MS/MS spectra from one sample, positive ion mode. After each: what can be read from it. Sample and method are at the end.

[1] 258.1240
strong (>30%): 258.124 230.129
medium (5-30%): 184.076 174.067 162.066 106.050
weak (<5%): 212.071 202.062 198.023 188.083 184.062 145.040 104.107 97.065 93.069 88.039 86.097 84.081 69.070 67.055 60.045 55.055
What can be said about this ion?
Ion C14H16N3O2+, likely [M+H]+ of C14H15N3O2; structure open. Likely class: Diazanaphthalenes. Estimated probability 0.72. Retention time: 4.3 min.
Peak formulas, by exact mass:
60.045 = C2H6NO+
69.070 = C5H9+
97.065 = C6H9O+
145.040 = C8H5N2O+
162.066 = C8H8N3O+
174.067 = C9H8N3O+
184.076 = C12H10NO+
188.083 = C10H10N3O+
202.062 = C10H8N3O2+
212.071 = C13H10NO2+
230.129 = C13H16N3O+
258.124 = C14H16N3O2+ precursor

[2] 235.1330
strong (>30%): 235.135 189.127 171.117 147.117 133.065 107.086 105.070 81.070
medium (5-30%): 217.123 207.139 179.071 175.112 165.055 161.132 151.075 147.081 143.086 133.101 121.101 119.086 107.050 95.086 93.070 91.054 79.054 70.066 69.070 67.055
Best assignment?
Losses from the precursor: CH2O2 to 189.127, C4H8 to 179.071, CH2O2 + H2O to 171.117, C2H2O3 to 161.132. Fragments with one fitting formula: 171.117 C13H15+, 161.132 C12H17+, 147.117 C11H15+, 143.086 C11H11+, 133.101 C10H13+, 121.101 C9H13+, 119.086 C9H11+, 107.086 C8H11+, 107.050 C7H7O+, 105.070 C8H9+, 95.086 C7H11+, 93.070 C7H9+, 91.054 C7H7+, 81.070 C6H9+, 79.054 C6H7+, 69.070 C5H9+, 67.055 C5H7+. Retention time: 4.4 min.

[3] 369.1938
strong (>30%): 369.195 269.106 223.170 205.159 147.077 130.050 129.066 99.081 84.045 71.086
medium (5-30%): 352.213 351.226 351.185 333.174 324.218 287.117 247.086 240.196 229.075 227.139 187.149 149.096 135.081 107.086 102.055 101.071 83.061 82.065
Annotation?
Formula candidates: C19H30ClN2O3+ (score 0.18, explains 86%). Losses from the precursor: H2O to 351.185, 2 H2O to 333.174. Fragments with one fitting formula: 149.096 C10H13O+, 147.077 C5H11N2O3+, 135.081 C9H11O+, 130.050 C5H8NO3+, 129.066 C5H9N2O2+, 107.086 C8H11+, 102.055 C4H8NO2+, 101.071 C4H9N2O+, 99.081 C6H11O+, 84.045 C4H6NO+, 83.061 C4H7N2+, 82.065 C5H8N+, 71.086 C5H11+. Retention time: 4.4 min.

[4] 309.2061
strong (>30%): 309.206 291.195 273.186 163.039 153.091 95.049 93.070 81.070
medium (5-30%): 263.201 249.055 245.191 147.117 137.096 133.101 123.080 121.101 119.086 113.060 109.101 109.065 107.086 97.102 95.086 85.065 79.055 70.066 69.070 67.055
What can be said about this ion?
Losses from the precursor: H2O to 291.195, 2 H2O to 273.186, CH2O2 to 263.201, CH2O2 + H2O to 245.191. Fragments with one fitting formula: 147.117 C11H15+, 137.096 C9H13O+, 133.101 C10H13+, 123.080 C8H11O+, 121.101 C9H13+, 119.086 C9H11+, 113.060 C6H9O2+, 109.101 C8H13+, 109.065 C7H9O+, 107.086 C8H11+, 97.102 C7H13+, 95.086 C7H11+, 95.049 C6H7O+, 93.070 C7H9+, 85.065 C5H9O+, 81.070 C6H9+, 79.055 C6H7+, 70.066 C4H8N+, 69.070 C5H9+, 67.055 C5H7+. Retention time: 4.4 min.

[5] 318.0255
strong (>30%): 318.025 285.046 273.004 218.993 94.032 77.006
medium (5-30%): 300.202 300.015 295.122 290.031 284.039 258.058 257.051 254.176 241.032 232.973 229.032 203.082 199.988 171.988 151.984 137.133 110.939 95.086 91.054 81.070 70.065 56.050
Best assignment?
Best ion formula, uncertain: C15H12NO3S2+. Estimated probability 0.53. Retention time: 4.5 min.
Peak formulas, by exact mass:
56.050 = C3H6N+
77.006 = C2H5OS+
91.054 = C7H7+
151.984 = C3H6NO2S2+
171.988 = C6H6NOS2+
218.993 = C11H7OS2+
229.032 = C13H9O2S+
241.032 = C14H9O2S+
257.051 = C14H11NO2S+•
258.058 = C14H12NO2S+
273.004 = C14H9O2S2+
284.039 = C15H10NO3S+
285.046 = C15H11NO3S+•
290.031 = C14H12NO2S2+
300.015 = C15H10NO2S2+
318.025 = C15H12NO3S2+ precursor

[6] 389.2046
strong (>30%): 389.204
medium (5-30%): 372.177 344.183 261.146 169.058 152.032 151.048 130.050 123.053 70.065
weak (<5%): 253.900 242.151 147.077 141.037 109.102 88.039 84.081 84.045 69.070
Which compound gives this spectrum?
Best ion formula, uncertain: C19H30N2NaO5+. Likely class: Carboxylic acids and derivatives. Estimated probability 0.82. Retention time: 4.7 min.
Peak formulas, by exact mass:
69.070 = C5H9+
70.065 = C4H8N+
84.045 = C4H6NO+
84.081 = C5H10N+
88.039 = C3H6NO2+
109.102 = C8H13+
123.053 = C4H8N2NaO+
130.050 = C5H8NO3+
147.077 = C5H11N2O3+
151.048 = C5H8N2NaO2+
152.032 = C5H7NNaO3+
169.058 = C5H10N2NaO3+
261.146 = C14H22NaO3+
344.183 = C18H27NNaO4+
389.204 = C19H30N2NaO5+ precursor

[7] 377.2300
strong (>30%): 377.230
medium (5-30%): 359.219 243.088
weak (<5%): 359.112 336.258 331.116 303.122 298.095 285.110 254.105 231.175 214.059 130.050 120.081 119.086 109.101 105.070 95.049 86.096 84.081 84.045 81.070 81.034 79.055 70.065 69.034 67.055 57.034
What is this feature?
Losses from the precursor: H2O to 359.219. Fragments with one fitting formula: 130.050 C5H8NO3+, 119.086 C9H11+, 109.101 C8H13+, 105.070 C8H9+, 95.049 C6H7O+, 86.096 C5H12N+, 84.081 C5H10N+, 84.045 C4H6NO+, 81.070 C6H9+, 81.034 C5H5O+, 79.055 C6H7+, 70.065 C4H8N+, 69.034 C4H5O+, 67.055 C5H7+, 57.034 C3H5O+. Retention time: 4.7 min.

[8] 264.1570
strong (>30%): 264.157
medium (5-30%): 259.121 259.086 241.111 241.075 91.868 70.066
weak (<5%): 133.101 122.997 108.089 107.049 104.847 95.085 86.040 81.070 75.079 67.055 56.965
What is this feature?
Composition C13H23NNaO3+; not identified further. Another ion of the same compound would help confirm this. Retention time: 4.7 min.

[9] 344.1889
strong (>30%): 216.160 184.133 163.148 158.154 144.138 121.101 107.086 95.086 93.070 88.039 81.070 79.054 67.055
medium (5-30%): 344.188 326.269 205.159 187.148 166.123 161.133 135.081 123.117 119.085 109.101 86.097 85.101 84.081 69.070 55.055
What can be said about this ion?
Best ion formula, uncertain: C17H30NO4S+. Estimated probability 0.88. Retention time: 4.8 min.
Peak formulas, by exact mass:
55.055 = C4H7+
67.055 = C5H7+
69.070 = C5H9+
79.054 = C6H7+
81.070 = C6H9+
84.081 = C5H10N+
85.101 = C6H13+
86.097 = C5H12N+
88.039 = C3H6NO2+
93.070 = C7H9+
95.086 = C7H11+
107.086 = C8H11+
109.101 = C8H13+
119.085 = C9H11+
121.101 = C9H13+
123.117 = C9H15+
135.081 = C9H11O+
144.138 = C8H18NO+
158.154 = C9H20NO+
161.133 = C12H17+
163.148 = C12H19+
166.123 = C10H16NO+
184.133 = C10H18NO2+
187.148 = C14H19+
205.159 = C14H21O+
216.160 = C11H22NO3+
344.188 = C17H30NO4S+ precursor

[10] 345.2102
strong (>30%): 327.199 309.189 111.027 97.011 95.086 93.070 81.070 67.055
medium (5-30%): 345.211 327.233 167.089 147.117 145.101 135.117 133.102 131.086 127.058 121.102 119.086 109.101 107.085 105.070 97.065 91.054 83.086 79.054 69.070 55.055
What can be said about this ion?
Losses from the precursor: 2 H2O to 309.189. Fragments with one fitting formula: 147.117 C11H15+, 145.101 C11H13+, 135.117 C10H15+, 133.102 C10H13+, 131.086 C10H11+, 121.102 C9H13+, 119.086 C9H11+, 109.101 C8H13+, 107.085 C8H11+, 105.070 C8H9+, 97.065 C6H9O+, 95.086 C7H11+, 93.070 C7H9+, 91.054 C7H7+, 83.086 C6H11+, 81.070 C6H9+, 79.054 C6H7+, 69.070 C5H9+, 67.055 C5H7+, 55.055 C4H7+. Retention time: 4.8 min.

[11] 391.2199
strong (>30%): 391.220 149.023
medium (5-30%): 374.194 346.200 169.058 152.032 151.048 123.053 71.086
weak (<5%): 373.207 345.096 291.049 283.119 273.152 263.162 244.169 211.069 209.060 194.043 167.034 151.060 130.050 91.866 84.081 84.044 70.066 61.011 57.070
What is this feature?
Ion C19H32N2NaO5+, likely [M+Na]+ of C19H32N2O5; structure open. Estimated probability 0.83. Retention time: 4.8 min.
Peak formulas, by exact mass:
57.070 = C4H9+
70.066 = C4H8N+
71.086 = C5H11+
84.081 = C5H10N+
123.053 = C4H8N2NaO+
149.023 = C8H5O3+
151.048 = C5H8N2NaO2+
151.060 = C5H11O5+
152.032 = C5H7NNaO3+
167.034 = C8H7O4+
169.058 = C5H10N2NaO3+
194.043 = C7H9NNaO4+
209.060 = C14H9O2+
211.069 = C7H12N2NaO4+
263.162 = C14H24NaO3+
346.200 = C18H29NNaO4+
374.194 = C19H29NNaO5+
391.220 = C19H32N2NaO5+ precursor

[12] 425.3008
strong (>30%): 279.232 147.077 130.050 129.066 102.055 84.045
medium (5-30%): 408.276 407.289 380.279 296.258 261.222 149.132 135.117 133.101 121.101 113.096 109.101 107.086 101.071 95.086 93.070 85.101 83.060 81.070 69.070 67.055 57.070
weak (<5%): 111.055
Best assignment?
Ion C23H41N2O5+, likely [M+H]+ of C23H40N2O5; structure open. Likely class: Carboxylic acids and derivatives. Estimated probability 0.87. Retention time: 4.8 min.
Peak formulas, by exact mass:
57.070 = C4H9+
67.055 = C5H7+
69.070 = C5H9+
81.070 = C6H9+
83.060 = C4H7N2+
84.045 = C4H6NO+
85.101 = C6H13+
93.070 = C7H9+
95.086 = C7H11+
101.071 = C4H9N2O+
102.055 = C4H8NO2+
107.086 = C8H11+
109.101 = C8H13+
111.055 = C5H7N2O+
113.096 = C7H13O+
121.101 = C9H13+
129.066 = C5H9N2O2+
130.050 = C5H8NO3+
133.101 = C10H13+
135.117 = C10H15+
147.077 = C5H11N2O3+
149.132 = C11H17+
261.222 = C18H29O+
279.232 = C18H31O2+
296.258 = C18H34NO2+
380.279 = C22H38NO4+
408.276 = C23H38NO5+

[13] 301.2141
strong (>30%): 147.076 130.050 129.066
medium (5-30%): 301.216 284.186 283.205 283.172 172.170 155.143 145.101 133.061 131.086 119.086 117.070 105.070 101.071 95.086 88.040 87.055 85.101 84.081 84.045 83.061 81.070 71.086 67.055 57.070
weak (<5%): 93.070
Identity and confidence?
Composition C18H30NaO2+; not identified further. Another ion of the same compound would help confirm this. Some main peaks are unassigned, so the spectrum may be mixed. Retention time: 4.9 min.

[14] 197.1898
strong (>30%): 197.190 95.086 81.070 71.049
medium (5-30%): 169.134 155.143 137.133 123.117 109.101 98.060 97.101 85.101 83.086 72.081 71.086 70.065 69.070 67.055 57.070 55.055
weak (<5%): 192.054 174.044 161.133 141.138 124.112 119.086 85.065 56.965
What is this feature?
Fragments with one fitting formula: 155.143 C10H19O+, 137.133 C10H17+, 124.112 C8H14N+, 123.117 C9H15+, 109.101 C8H13+, 97.101 C7H13+, 95.086 C7H11+, 85.101 C6H13+, 85.065 C5H9O+, 83.086 C6H11+, 81.070 C6H9+, 71.086 C5H11+, 71.049 C4H7O+, 69.070 C5H9+, 67.055 C5H7+, 57.070 C4H9+, 55.055 C4H7+. Retention time: 4.9 min.

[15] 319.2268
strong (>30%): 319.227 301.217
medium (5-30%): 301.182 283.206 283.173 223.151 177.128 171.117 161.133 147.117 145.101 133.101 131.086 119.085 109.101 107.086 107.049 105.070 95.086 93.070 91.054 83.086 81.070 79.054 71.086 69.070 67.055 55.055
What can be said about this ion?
[M+H-H2O]+ of C20H32O4, probably Prostaglandin A1, CCCCCC(O)C=CC1C=CC(=O)C1CCCCCCC(=O)O. Estimated probability 0.76. Retention time: 5.0 min.
Candidates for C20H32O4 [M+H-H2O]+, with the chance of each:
Prostaglandin A1, CCCCCC(O)C=CC1C=CC(=O)C1CCCCCCC(=O)O 0.76
CCCCCC(O)C=CC1=C(CCCCCCC(=O)O)CCC1=O 0.08
CCCCCC1=C(C=CC(O)CCCCCCC(=O)O)CCC1=O 0.04
CCCCCC(O)C=CC1CC(=O)C=C1CCCCCCC(=O)O 0.03
other 0.09
Peak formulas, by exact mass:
55.055 = C4H7+
67.055 = C5H7+
69.070 = C5H9+
71.086 = C5H11+ from *CCCCC
79.054 = C6H7+
81.070 = C6H9+
83.086 = C6H11+
91.054 = C7H7+
93.070 = C7H9+
95.086 = C7H11+
105.070 = C8H9+
107.049 = C7H7O+
107.086 = C8H11+
109.101 = C8H13+
119.085 = C9H11+
131.086 = C10H11+
133.101 = C10H13+
145.101 = C11H13+
147.117 = C11H15+
161.133 = C12H17+
171.117 = C13H15+
177.128 = C12H17O+
283.206 = C20H27O+
301.217 = C20H29O2+
319.227 = C20H31O3+ precursor

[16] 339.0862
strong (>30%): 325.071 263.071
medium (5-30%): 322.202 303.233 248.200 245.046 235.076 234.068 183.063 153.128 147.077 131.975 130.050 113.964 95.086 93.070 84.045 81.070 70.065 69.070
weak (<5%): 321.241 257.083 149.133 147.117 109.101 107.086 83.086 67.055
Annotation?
Fragments with one fitting formula: 153.128 C10H17O+, 147.077 C5H11N2O3+, 130.050 C5H8NO3+, 95.086 C7H11+, 93.070 C7H9+, 84.045 C4H6NO+, 81.070 C6H9+, 70.065 C4H8N+, 69.070 C5H9+. Retention time: 5.0 min.

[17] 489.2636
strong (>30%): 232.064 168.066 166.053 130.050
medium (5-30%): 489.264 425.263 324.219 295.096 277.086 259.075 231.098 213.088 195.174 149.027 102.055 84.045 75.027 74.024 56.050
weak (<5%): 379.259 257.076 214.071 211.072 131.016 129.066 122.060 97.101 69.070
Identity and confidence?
Formula candidates: C23H41N2O7S+ (score 0.16, explains 91%). Fragments with one fitting formula: 168.066 C8H10NO3+, 130.050 C5H8NO3+, 102.055 C4H8NO2+, 84.045 C4H6NO+, 74.024 C2H4NO2+, 56.050 C3H6N+. Retention time: 5.0 min.

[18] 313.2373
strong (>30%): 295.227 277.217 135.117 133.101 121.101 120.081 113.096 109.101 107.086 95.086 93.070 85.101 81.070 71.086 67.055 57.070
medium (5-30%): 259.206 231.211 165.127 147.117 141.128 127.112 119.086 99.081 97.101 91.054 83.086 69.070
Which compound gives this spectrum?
Losses from the precursor: H2O to 295.227, 2 H2O to 277.217, 3 H2O to 259.206. Fragments with one fitting formula: 165.127 C11H17O+, 141.128 C9H17O+, 135.117 C10H15+, 127.112 C8H15O+, 121.101 C9H13+, 120.081 C8H10N+, 113.096 C7H13O+, 109.101 C8H13+, 107.086 C8H11+, 99.081 C6H11O+, 97.101 C7H13+, 95.086 C7H11+, 93.070 C7H9+, 91.054 C7H7+, 85.101 C6H13+, 83.086 C6H11+, 81.070 C6H9+, 71.086 C5H11+, 69.070 C5H9+, 67.055 C5H7+, 57.070 C4H9+. Retention time: 5.1 min.

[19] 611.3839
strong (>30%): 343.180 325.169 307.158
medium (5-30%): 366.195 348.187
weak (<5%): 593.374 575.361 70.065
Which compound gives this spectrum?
Formula candidates: C31H55N4O6S+ (score 0.44, explains 84%). Retention time: 5.1 min.

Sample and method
Species named by the depositors: Bacteria
Acquired on: Q Exactive
Sample metadata: treatment: iron added; strain: JB182
Study: Cheese culture extracts 20190516
